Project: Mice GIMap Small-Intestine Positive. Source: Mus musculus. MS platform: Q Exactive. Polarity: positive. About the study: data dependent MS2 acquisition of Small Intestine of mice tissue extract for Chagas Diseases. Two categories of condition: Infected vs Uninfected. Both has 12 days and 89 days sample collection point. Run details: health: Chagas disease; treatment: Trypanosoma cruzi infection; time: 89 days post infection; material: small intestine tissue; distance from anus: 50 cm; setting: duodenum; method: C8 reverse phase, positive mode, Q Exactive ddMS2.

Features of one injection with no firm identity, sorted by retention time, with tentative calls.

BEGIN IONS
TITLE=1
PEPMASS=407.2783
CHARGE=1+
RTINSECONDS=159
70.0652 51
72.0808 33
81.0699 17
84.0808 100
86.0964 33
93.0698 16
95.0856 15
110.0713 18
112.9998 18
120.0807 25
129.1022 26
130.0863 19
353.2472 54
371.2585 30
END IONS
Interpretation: Neutral losses: 2 H2O to 371.2585, 3 H2O to 353.2472. Small ions: 130.0863 C6H12NO2+, 129.1022 C6H13N2O+, 120.0807 C8H10N+, 110.0713 C5H8N3+, 95.0856 C7H11+, 93.0698 C7H9+, 86.0964 C5H12N+, 84.0808 C5H10N+, 81.0699 C6H9+, 72.0808 C4H10N+, 70.0652 C4H8N+. Often a marker: 120.0807 (phenylalanine immonium), 110.0713 (histidine immonium), 86.0964 (leucine or isoleucine immonium); isomers are possible.

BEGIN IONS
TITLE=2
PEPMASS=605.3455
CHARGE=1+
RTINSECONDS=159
70.0652 100 C4H8N+
72.0808 38 C4H10N+
84.0443 24 C4H6NO+
84.0807 38 C5H10N+
86.0964 60 C5H12N+
90.0913 21 C4H12NO+
110.0713 21
120.0807 18 C8H10N+
126.0219 62 C2H8NO3S+
129.1023 24 C6H13N2O+
209.1326 16
337.2524 32 C16H37N2O3S+
462.2669 81 C26H40NO4S+ loss of C3H13NO5
480.2788 33 C26H42NO5S+ loss of C3H11NO4
END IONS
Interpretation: Tentative composition C29H53N2O9S+. Estimated probability 0.63.

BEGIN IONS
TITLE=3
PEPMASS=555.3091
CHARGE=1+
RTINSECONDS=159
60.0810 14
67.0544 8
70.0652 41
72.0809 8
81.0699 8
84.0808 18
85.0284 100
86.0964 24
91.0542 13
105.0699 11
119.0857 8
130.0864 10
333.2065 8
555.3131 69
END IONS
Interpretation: Small ions: 130.0864 C6H12NO2+, 119.0857 C9H11+, 105.0699 C8H9+, 91.0542 C7H7+, 86.0964 C5H12N+, 85.0284 C4H5O2+, 84.0808 C5H10N+, 81.0699 C6H9+, 72.0809 C4H10N+, 70.0652 C4H8N+, 67.0544 C5H7+, 60.0810 C3H10N+. Often a marker: 86.0964 (leucine or isoleucine immonium), 85.0284 (the acylcarnitine marker), 84.0808 (lysine or pipecolate immonium); isomers are possible. Tentative formulas, best first: C28H47N2O7S+, score 0.23.

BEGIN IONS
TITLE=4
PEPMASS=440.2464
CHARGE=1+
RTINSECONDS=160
59.0494 12 C3H7O+
69.0700 20 C5H9+
70.0652 100 C4H8N+
72.0808 34 C4H10N+
79.0543 16 C6H7+
84.0445 14 C4H6NO+
84.0808 24 C5H10N+
86.0058 13 C3H4NS+
86.0964 39 C5H12N+
110.0714 27
120.0808 20 C8H10N+
132.0114 24 C4H6NO2S+
286.1110 33 C13H20NO4S+ loss of C10H18O
440.2468 16 precursor
END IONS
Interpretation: Tentative composition C23H38NO5S+. A better scan would help confirm this. Estimated probability 0.87.

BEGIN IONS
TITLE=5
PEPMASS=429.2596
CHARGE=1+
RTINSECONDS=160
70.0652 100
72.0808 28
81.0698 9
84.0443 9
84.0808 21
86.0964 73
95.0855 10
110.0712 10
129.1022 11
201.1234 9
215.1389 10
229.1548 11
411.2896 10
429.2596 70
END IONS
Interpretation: Small ions: 129.1022 C6H13N2O+, 110.0712 C5H8N3+, 95.0855 C7H11+, 86.0964 C5H12N+, 84.0808 C5H10N+, 84.0443 C4H6NO+, 81.0698 C6H9+, 72.0808 C4H10N+, 70.0652 C4H8N+. Often a marker: 86.0964 (leucine or isoleucine immonium), 84.0808 (lysine or pipecolate immonium), 70.0652 (proline immonium); isomers are possible. Tentative formulas, best first: C21H37N2O7+, score 0.45.

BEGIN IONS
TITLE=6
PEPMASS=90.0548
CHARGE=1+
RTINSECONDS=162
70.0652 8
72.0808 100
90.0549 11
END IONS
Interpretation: The ion is C3H8NO2+. Much of the strong signal is not assigned to this ion.

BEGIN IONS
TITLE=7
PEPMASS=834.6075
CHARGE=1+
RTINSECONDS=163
70.0652 22 C4H8N+
72.0808 7 C4H10N+
84.0444 6 C4H6NO+
84.0808 12 C5H10N+
86.0964 15 C5H12N+
105.0699 7 C8H9+
119.0856 7 C9H11+
145.1012 9 C11H13+
159.1168 8 C12H15+
199.1481 7 C15H19+
213.1637 10 C16H21+
355.2630 100 C24H35O2+
373.2734 74 C24H37O3+
426.3214 21 C24H44NO5+
END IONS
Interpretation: Tentatively cholic acid, CC(CCC(=O)O)C1CCC2C3C(O)CC4CC(O)CCC4(C)C3CC(O)C12C (C24H40O5, [2M+NH4]+). This ion alone may not settle the call. Estimated probability 0.53.

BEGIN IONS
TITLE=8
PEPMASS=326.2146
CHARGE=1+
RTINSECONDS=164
67.0543 14 C5H7+
69.0699 19 C5H9+ (*CC=C(C)C)
79.0542 10 C6H7+
81.0699 100 C6H9+
93.0699 19 C7H9+
95.0855 43 C7H11+
107.0855 16 C8H11+
109.1012 25 C8H13+
121.1011 21 C9H13+
122.0270 35 C3H8NO2S+
123.1167 15 C9H15+ (*C=C(C)CCC=C(C)C)
135.1168 13 C10H15+ loss of C8H17NO2S
137.1325 8 C10H17+ (*CC=C(C)CCC=C(C)C)
149.1324 25 C11H17+ loss of C7H15NO2S
END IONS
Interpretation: [M+H]+ of C18H31NO2S, probably S-farnesylcysteine, CC(C)=CCCC(C)=CCCC(C)=CCSCC(N)C(=O)O. Estimated probability 0.70.
Candidates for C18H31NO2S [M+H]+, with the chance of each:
  S-farnesylcysteine, CC(C)=CCCC(C)=CCCC(C)=CCSCC(N)C(=O)O: 0.70
  CC(C)=CCCC(C)=CCCC(C)=CCNC(CS)C(=O)O: 0.08
  other: 0.22

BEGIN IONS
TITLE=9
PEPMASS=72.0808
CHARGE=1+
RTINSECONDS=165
55.0545 84 C4H7+ loss of NH3
56.0498 4 C3H6N+ loss of CH4
57.0576 24
72.0808 100 precursor
END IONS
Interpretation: The ion is C4H10N+. Estimated probability 1.00.

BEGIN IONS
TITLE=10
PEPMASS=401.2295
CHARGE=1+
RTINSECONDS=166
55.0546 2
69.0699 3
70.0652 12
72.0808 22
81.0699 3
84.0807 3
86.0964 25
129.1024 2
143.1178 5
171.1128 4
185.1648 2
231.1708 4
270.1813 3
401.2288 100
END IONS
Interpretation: Small ions: 171.1128 C8H15N2O2+, 143.1178 C7H15N2O+, 129.1024 C6H13N2O+, 86.0964 C5H12N+, 84.0807 C5H10N+, 81.0699 C6H9+, 72.0808 C4H10N+, 70.0652 C4H8N+, 69.0699 C5H9+, 55.0546 C4H7+. Often a marker: 86.0964 (leucine or isoleucine immonium), 70.0652 (proline immonium); isomers are possible. Tentative formulas, best first: C20H29N6O3+, score 0.28.

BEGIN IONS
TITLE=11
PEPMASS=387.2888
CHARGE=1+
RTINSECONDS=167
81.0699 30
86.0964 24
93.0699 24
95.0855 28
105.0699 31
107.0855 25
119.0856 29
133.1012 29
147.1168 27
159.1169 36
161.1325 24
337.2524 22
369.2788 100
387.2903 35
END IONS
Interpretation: Neutral losses: H2O to 369.2788. Small ions: 161.1325 C12H17+, 159.1169 C12H15+, 147.1168 C11H15+, 133.1012 C10H13+, 119.0856 C9H11+, 107.0855 C8H11+, 105.0699 C8H9+, 95.0855 C7H11+, 93.0699 C7H9+, 86.0964 C5H12N+, 81.0699 C6H9+. Often a marker: 86.0964 (leucine or isoleucine immonium); isomers are possible.

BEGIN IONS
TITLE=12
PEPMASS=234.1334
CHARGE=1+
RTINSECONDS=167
57.0703 8 C4H9+ loss of C6H11NO5
69.0701 7 C5H9+ loss of C5H11NO5
72.0445 7 C3H6NO+ loss of C7H14O4
85.0648 7 C5H9O+ loss of C5H11NO4
88.0393 12 C3H6NO2+ loss of C7H14O3
104.0707 100 C4H10NO2+ loss of C6H10O3
105.0699 12 C8H9+ loss of C2H11NO5
112.1125 8 C7H14N+ loss of C3H6O5
124.0758 8 C7H10NO+ loss of C3H10O4
184.0967 7 C9H14NO3+ loss of CH6O2
188.1431 6
202.1080 10 C9H16NO4+ loss of CH4O
216.1231 11 C10H18NO4+ loss of H2O
234.1313 16 precursor
END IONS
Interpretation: Tentatively Methyl pantothenate, COC(=O)CCNC(=O)C(O)C(C)(C)CO (C10H19NO5, [M+H]+). Likely class: Carboxylic acids and derivatives. Estimated probability 0.62.
Candidates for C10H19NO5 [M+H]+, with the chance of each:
  Methyl pantothenate, COC(=O)CCNC(=O)C(O)C(C)(C)CO: 0.62
  other: 0.38

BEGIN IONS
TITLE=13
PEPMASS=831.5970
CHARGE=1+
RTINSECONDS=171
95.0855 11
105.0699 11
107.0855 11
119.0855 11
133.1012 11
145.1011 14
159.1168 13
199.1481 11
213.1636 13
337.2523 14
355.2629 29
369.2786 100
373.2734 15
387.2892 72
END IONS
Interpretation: Small ions: 159.1168 C12H15+, 145.1011 C11H13+, 133.1012 C10H13+, 119.0855 C9H11+, 107.0855 C8H11+, 105.0699 C8H9+, 95.0855 C7H11+.

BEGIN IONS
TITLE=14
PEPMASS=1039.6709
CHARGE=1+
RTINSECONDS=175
86.0962 46 C5H12N+
98.9840 5 H4O4P+
104.1068 68 C5H14NO+
124.9996 29 C2H6O4P+
184.0730 100 C5H15NO4P+
496.3390 27 C24H51NO7P+
544.3391 26
END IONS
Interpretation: Tentative composition C52H101N2O14P2+. Estimated probability 0.80.

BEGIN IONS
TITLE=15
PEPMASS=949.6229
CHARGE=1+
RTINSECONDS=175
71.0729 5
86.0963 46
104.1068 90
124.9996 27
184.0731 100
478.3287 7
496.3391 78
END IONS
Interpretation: Small ions: 104.1068 C5H14NO+, 86.0963 C5H12N+. Often a marker: 104.1068 (choline); isomers are possible.

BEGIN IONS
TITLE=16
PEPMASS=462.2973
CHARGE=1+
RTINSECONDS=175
55.0546 24 C4H7+
67.0544 43 C5H7+
81.0699 48 C6H9+
93.0699 30 C7H9+
95.0855 38 C7H11+
105.0700 28 C8H9+
126.0220 100
159.1169 24 C12H15+
290.2843 54 C20H36N+ loss of C3H9O6P
308.2947 65 C20H38NO+ loss of C3H7O5P
319.2419 24
337.2524 57
444.2873 52 C23H43NO5P+ loss of H2O
462.2968 62 precursor
END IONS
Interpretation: A weak lead: LPE 18:1, C23H46NO7P, [M+H-H2O]+. This ion alone may not settle the call. Estimated probability 0.54.

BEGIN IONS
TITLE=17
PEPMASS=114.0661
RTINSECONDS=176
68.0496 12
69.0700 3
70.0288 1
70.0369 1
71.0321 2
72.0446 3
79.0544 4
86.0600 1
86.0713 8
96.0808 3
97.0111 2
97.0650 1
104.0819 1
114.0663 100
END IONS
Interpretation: The ion is C4H8N3O+.

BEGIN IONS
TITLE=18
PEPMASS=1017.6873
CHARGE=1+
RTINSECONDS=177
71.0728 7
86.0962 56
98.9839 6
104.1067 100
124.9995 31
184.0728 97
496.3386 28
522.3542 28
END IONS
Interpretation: Small ions: 104.1067 C5H14NO+, 86.0962 C5H12N+. Often a marker: 104.1067 (choline); isomers are possible.

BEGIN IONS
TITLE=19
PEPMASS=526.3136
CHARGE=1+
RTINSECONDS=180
57.0702 14 C4H9+
60.0810 13 C3H10N+
86.0964 49 C5H12N+
87.0997 14
88.0393 32 C3H6NO2+
98.9841 21 H4O4P+
104.1070 25 C5H14NO+
106.0498 14 C3H8NO3+
124.9998 31 C2H6O4P+
155.0103 13 C3H8O5P+
184.0733 100 C5H15NO4P+
185.0769 40
186.0777 30
341.3048 41 C21H41O3+ loss of C3H8NO6P
END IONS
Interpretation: A weak lead: LPS 18:0, C24H48NO9P, [M+H]+. Estimated probability 0.54.

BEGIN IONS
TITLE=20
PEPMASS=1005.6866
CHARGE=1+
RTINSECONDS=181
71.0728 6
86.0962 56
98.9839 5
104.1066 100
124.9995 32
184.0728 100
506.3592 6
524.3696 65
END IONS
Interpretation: Small ions: 104.1066 C5H14NO+, 86.0962 C5H12N+. Often a marker: 104.1066 (choline); isomers are possible.

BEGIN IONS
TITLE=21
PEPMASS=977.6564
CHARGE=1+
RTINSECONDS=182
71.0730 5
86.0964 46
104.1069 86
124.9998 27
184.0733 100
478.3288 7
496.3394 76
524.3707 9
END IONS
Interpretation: Small ions: 104.1069 C5H14NO+, 86.0964 C5H12N+. Often a marker: 104.1069 (choline); isomers are possible.

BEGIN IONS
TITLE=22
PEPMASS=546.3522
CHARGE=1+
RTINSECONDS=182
57.0702 4 C4H9+
60.0810 6 C3H10N+
71.0730 4
86.0964 29 C5H12N+
104.1069 100 C5H14NO+
124.9998 7
146.9817 11 C2H5NaO4P+
184.0733 25
341.3050 5 C21H41O3+
487.2793 29 C23H45NaO7P+ loss of C3H9N
546.3531 22 precursor
END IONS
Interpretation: Ion C26H54NNaO7P+, likely [M+Na]+ of C26H54NO7P; structure open. Estimated probability 0.98.

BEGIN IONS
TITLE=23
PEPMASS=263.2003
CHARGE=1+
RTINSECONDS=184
55.0545 30 C4H7+
67.0543 49 C5H7+ loss of C12H20O2
79.0542 56 C6H7+ loss of C11H20O2
81.0699 63 C6H9+ loss of C11H18O2
91.0542 70 C7H7+ loss of C10H20O2
93.0699 80 C7H9+ loss of C10H18O2
95.0855 42 C7H11+ loss of C10H16O2
105.0699 70 C8H9+ loss of C9H18O2
107.0855 29 C8H11+ loss of C9H16O2
119.0855 67 C9H11+ loss of C8H16O2
121.1011 25 C9H13+ loss of C8H14O2
133.1012 53 C10H13+ loss of C7H14O2
147.1167 32 C11H15+ loss of C6H12O2
263.2007 100 precursor
END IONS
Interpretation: A weak lead: FA 17:3;O, C17H28O3, [M+H-H2O]+. Estimated probability 0.69.

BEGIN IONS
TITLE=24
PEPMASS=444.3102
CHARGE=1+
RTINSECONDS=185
67.0544 8 C5H7+
81.0700 9 C6H9+
85.0284 4 C4H5O2+
91.0542 14 C7H7+
95.0856 7 C7H11+
119.0492 20 C8H7O+
123.0440 21 C7H7O2+
136.0758 100 C8H10NO+
147.0439 10 C9H7O2+
165.0547 44 C9H9O3+
182.0813 73 C9H12NO3+
398.3061 5 C26H40NO2+ loss of CH2O2
END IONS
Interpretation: A weak lead: FA 18:2 amide of tyrosine, C27H41NO4, [M+H]+. Estimated probability 0.60.

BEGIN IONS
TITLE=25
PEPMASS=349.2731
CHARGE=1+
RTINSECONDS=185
55.0546 4 C4H7+
67.0544 4 C5H7+
69.0700 6 C5H9+
81.0699 6 C6H9+
93.0699 4 C7H9+
95.0855 7 C7H11+
107.0855 3 C8H11+
109.0648 11 C7H9O+
123.0804 41 C8H11O+
135.0804 3 C9H11O+
179.1431 45 C12H19O+ loss of C10H18O2
293.2111 9 C18H29O3+ loss of C4H8
331.2630 3 C22H35O2+ loss of H2O
349.2735 100 precursor
END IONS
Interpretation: [M+H]+ of C22H36O3; a weak lead is 12,15-Epoxy-13,14-dimethyleicosa-10,12,14-trienoic acid, CCCCCc1oc(C=CCCCCCCCCC(=O)O)c(C)c1C or something close to it. Estimated probability 0.54.
Candidates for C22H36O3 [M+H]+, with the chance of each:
  12,15-Epoxy-13,14-dimethyleicosa-10,12,14-trienoic acid, CCCCCc1oc(C=CCCCCCCCCC(=O)O)c(C)c1C: 0.54
  other: 0.46

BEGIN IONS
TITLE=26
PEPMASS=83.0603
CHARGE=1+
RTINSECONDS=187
55.0545 2
56.0498 30 C3H6N+ loss of HCN
83.0604 100 precursor
END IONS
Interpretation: Ion C4H7N2+, likely [M+H]+ of C4H6N2; structure open. Estimated probability 0.88.
Candidates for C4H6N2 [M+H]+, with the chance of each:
  Fomepizole, Cc1cn[nH]c1: 0.20
  other: 0.80

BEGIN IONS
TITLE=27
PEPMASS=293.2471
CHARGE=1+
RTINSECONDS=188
55.0545 9 C4H7+
67.0543 94 C5H7+
69.0699 9 C5H9+
79.0542 14 C6H7+
81.0698 100 C6H9+
93.0698 15 C7H9+
95.0854 85 C7H11+ loss of C12H22O2
107.0854 11 C8H11+ loss of C11H22O2
109.1011 34 C8H13+ loss of C11H20O2
121.1011 10 C9H13+ loss of C10H20O2
123.1167 17 C9H15+ loss of C10H18O2
137.1325 10 C10H17+ loss of C9H16O2
261.2211 9 C18H29O+ loss of CH4O
293.2470 22 precursor
END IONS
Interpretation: A weak lead: FA 18:3 methyl ester, C19H32O2, [M+H]+. Estimated probability 0.84.

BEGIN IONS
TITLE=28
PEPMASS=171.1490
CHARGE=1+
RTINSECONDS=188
55.0546 5 C4H7+ loss of C5H12N2O
72.0444 19 C3H6NO+ loss of C6H13N
72.0808 6 C4H10N+ loss of C5H9NO
83.0855 5 C6H11+ loss of C3H8N2O
84.0444 100 C4H6NO+ loss of C5H13N
89.0709 18 C3H9N2O+ loss of C6H10
130.0499 73
171.1491 20 precursor
END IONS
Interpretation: Ion C9H19N2O+, likely [M+H]+ of C9H18N2O; structure open. Estimated probability 0.79.

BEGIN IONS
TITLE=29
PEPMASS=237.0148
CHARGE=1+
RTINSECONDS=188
61.0109 52 C2H5S+ loss of C8H4N2OS
67.0544 7
81.0698 11
86.0058 35 C3H4NS+ loss of C7H5NOS
93.0698 6
95.0855 10
120.0807 6
152.0164 79 C7H6NOS+ loss of C3H3NS
164.0165 6 C8H6NOS+ loss of C2H3NS
177.0117 66 C8H5N2OS+ loss of C2H4S
191.0274 15 C9H7N2OS+ loss of CH2S
193.9729 10
219.2105 6
237.0152 100 precursor
END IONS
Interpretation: Tentatively 2-(4,5-dihydro-1,3-thiazol-2-yl)-1,3-benzothiazol-6-ol, Oc1ccc2nc(C3=NCCS3)sc2c1 (C10H8N2OS2, [M+H]+). Likely class: Benzothiazoles. Estimated probability 0.52.
Candidates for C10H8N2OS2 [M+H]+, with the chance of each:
  2-(4,5-dihydro-1,3-thiazol-2-yl)-1,3-benzothiazol-6-ol, Oc1ccc2nc(C3=NCCS3)sc2c1: 0.52
  2-(4,5-dihydro-1,3-thiazol-2-yl)-1,2-benzothiazol-3-one, O=c1c2ccccc2sn1C1=NCCS1: 0.04
  2-(4,5-dihydro-1,3-thiazol-2-yl)-1,3-benzothiazol-4-ol, Oc1cccc2sc(C3=NCCS3)nc12: 0.04
  other: 0.40
